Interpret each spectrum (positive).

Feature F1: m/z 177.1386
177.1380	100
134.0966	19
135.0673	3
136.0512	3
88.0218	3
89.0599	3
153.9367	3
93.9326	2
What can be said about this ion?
Likely formula C11H16N2 ([M+H]+, ion C11H17N2+). Confidence 0.78. Observed at 9.4 min.
Fragment ions: m/z 177.1380 precursor | m/z 134.0966 C9H12N+ (loss of C2H5N)
Candidates for C11H16N2 [M+H]+, with the chance of each: 1-(3-Methylphenyl)piperazine, Cc1cccc(N2CCNCC2)c1 11% | 1-Benzylpiperazine, c1ccc(CN2CCNCC2)cc1 8% | Ortho-Methylphenylpiperazine, Cc1ccccc1N1CCNCC1 6% | not listed 75%

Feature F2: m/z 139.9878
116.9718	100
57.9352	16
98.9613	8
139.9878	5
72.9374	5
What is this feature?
Reads as nickel adduct ion (NiC4H6N2+). Confidence 0.60. Observed at 9.4 min.

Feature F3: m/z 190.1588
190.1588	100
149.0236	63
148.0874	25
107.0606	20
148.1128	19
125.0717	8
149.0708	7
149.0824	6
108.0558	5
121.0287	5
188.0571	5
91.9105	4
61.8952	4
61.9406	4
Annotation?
The ion is C13H20N+. This scan alone may not settle the call. Observed at 9.4 min.

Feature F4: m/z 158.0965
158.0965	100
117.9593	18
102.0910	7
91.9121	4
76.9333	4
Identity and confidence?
Reads as inorganic or metal-containing ion. This scan alone may not settle the call. Confidence 0.78. Observed at 9.4 min.

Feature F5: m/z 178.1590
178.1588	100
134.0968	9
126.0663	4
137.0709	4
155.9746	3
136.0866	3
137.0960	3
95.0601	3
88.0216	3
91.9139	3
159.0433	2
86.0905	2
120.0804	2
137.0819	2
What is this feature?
Tentative composition C12H20N+. Observed at 9.5 min.

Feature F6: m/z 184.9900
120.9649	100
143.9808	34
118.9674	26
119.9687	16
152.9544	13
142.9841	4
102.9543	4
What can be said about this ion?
Reads as inorganic or metal-containing ion. Confidence 0.80. Observed at 9.5 min.

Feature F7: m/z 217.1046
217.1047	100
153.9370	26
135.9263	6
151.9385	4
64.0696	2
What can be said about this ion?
Reads as inorganic or metal-containing ion. This scan alone may not settle the call. Confidence 0.78. Observed at 9.5 min.

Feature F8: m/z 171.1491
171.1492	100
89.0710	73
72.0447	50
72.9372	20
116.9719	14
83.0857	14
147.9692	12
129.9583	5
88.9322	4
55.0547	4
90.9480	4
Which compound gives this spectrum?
[M+H]+ of C9H18N2O; best candidate, uncertain: 3-Cyclohexyl-1,1-dimethylurea, CN(C)C(=O)NC1CCCCC1. Confidence 0.59. Observed at 9.5 min.
Fragment ions: m/z 171.1492 precursor | m/z 89.0710 C3H9N2O+ (loss of C6H10) | m/z 83.0857 C6H11+ (loss of C3H8N2O) | m/z 72.0447 C3H6NO+ (loss of C6H13N) | m/z 55.0547 C4H7+
Candidates for C9H18N2O [M+H]+, with the chance of each: 3-Cyclohexyl-1,1-dimethylurea, CN(C)C(=O)NC1CCCCC1 59% | not listed 41%

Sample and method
Sample origin: Rattus
Mass spectrometer: Q Exactive
Preparation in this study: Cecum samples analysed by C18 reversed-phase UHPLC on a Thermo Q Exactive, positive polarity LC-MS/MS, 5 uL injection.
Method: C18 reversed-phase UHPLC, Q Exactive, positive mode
Material: cecum
Dataset: SEED - Rat Cecum
Keywords: SEED, CMI, rat, cecum
